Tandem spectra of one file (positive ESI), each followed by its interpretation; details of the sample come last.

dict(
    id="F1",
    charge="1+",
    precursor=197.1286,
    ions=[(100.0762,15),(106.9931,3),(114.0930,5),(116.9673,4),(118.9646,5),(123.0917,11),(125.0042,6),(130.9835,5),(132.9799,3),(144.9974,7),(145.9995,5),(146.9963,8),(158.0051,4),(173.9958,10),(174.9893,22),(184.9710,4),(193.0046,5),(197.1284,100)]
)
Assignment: Composition C10H17N2O2+; not identified further. This scan alone may not settle the call. Retention 0.5 min.

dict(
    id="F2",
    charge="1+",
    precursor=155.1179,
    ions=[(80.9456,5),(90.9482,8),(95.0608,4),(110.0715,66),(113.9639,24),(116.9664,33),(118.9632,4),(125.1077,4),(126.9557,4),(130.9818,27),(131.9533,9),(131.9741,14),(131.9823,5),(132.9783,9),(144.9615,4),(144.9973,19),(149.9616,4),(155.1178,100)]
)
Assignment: C8H15N2O+; most likely C8H14N2O as [M+H]+. No structure assigned. Retention 0.5 min.

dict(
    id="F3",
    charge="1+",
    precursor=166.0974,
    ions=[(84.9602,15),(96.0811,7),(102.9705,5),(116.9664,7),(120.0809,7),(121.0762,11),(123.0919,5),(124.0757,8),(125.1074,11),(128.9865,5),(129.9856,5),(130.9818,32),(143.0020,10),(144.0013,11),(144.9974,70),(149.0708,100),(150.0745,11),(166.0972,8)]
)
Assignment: C8H12N3O+; most likely C8H11N3O as [M+H]+. No structure assigned. Much of the strong signal is not assigned to this ion. Retention 0.5 min.

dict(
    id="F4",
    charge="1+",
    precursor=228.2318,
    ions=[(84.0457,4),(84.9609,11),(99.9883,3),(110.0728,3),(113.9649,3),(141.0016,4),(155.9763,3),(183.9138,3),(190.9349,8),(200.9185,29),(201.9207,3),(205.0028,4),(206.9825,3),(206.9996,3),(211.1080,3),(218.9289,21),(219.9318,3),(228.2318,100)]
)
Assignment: Likely inorganic or metal-containing ion. Confidence 0.80. Retention 0.5 min.

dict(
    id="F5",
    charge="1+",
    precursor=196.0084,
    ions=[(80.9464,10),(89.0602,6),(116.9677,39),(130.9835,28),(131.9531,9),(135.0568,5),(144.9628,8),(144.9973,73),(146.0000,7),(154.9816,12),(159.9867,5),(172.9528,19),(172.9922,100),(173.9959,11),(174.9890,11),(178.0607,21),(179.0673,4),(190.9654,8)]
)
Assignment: Likely inorganic or metal-containing ion. This scan alone may not settle the call. Confidence 0.78. Retention 0.5 min.

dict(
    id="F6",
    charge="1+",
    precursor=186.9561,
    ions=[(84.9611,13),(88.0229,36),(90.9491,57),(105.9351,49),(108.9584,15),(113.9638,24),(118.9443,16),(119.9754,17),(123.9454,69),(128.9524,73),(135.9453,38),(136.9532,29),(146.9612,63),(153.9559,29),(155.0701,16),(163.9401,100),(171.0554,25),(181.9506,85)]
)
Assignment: Likely inorganic or metal-containing ion. Confidence 0.80. Retention 0.5 min.

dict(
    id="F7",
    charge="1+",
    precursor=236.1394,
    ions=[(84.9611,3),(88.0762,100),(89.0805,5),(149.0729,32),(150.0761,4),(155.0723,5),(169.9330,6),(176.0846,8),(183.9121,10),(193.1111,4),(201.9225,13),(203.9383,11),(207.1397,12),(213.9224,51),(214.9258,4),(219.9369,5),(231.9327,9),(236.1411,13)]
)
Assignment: C12H18N3O2+; most likely C12H17N3O2 as [M+H]+. No structure assigned. Much of the strong signal is not assigned to this ion. Retention 0.5 min.

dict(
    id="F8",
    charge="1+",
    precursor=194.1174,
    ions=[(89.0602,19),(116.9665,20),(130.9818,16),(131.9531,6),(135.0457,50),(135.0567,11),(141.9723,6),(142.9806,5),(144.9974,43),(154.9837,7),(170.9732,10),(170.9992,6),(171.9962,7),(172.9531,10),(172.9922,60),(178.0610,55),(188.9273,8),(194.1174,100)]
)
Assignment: Ion formula probably C11H16NO2+. Much of the strong signal is not assigned to this ion. Retention 0.5 min.

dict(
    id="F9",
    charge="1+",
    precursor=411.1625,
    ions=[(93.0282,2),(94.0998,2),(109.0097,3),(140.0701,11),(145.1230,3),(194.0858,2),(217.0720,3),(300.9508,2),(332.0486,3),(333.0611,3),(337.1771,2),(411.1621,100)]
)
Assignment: Composition C18H28NaO9+; not identified further. This ion alone may not settle the call. Retention 0.5 min.

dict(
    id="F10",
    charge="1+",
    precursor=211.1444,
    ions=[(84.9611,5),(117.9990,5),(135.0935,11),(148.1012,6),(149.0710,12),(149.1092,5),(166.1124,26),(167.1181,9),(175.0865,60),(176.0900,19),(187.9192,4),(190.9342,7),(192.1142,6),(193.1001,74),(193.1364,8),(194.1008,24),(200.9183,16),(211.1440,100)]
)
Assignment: C11H19N2O2+; most likely C11H18N2O2 as [M+H]+. No structure assigned. Much of the strong signal is not assigned to this ion. Retention 0.6 min.

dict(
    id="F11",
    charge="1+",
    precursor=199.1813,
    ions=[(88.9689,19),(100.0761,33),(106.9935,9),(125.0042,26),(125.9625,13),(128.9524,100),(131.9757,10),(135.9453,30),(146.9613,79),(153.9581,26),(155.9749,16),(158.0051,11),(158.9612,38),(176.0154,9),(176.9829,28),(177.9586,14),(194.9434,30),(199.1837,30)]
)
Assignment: Ion formula probably C11H23N2O+. This spectrum alone may not be enough to confirm it. Much of the strong signal is not assigned to this ion. Retention 0.6 min.

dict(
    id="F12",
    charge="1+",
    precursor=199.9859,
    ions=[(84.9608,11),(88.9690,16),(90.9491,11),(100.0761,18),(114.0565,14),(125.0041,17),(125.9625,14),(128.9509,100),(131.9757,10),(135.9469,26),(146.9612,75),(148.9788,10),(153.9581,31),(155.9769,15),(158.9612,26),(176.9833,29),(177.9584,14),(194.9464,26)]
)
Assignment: Likely inorganic or metal-containing ion. Confidence 0.80. Retention 0.6 min.

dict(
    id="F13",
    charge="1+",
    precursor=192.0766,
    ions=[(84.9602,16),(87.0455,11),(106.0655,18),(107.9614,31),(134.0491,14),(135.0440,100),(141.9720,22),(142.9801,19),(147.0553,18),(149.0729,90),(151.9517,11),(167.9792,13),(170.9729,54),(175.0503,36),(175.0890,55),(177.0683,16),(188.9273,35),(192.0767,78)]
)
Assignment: Composition C9H10N3O2+; not identified further. This scan alone may not settle the call. Much of the strong signal is not assigned to this ion. Retention 0.6 min.

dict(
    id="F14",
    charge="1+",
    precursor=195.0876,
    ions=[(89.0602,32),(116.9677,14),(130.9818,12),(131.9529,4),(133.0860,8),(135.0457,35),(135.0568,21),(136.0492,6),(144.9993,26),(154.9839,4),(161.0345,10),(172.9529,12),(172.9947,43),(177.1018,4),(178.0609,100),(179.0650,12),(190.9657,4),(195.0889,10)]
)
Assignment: Composition C8H11N4O2+; not identified further. Retention 0.6 min.

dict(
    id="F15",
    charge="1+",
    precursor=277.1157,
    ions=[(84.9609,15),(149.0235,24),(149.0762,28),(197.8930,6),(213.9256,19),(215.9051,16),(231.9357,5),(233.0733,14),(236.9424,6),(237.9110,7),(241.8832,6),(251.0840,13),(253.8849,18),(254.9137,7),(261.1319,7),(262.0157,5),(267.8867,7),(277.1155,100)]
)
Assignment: Composition C12H18N2NaO4+; not identified further. This ion alone may not settle the call. Retention 0.6 min.

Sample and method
Organism or sample type: Homo sapiens
Instrument: Q Exactive
Preparation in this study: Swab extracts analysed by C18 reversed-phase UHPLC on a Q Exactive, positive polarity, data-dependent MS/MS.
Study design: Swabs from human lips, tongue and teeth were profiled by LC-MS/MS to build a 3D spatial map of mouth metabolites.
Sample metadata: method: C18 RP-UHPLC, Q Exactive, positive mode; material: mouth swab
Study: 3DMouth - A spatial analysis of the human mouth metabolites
